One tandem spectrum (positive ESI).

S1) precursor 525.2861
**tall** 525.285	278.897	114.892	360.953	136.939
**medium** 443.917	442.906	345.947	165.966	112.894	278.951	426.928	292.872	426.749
Best ion formula, uncertain: C22H46NaO12+. This ion alone may not settle the call. It comes off at 0.4 min.

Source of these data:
Preparation in this study: Serum lipid extraction.
Method: LC-QTOF positive mode
Run type: pooled QC
Title: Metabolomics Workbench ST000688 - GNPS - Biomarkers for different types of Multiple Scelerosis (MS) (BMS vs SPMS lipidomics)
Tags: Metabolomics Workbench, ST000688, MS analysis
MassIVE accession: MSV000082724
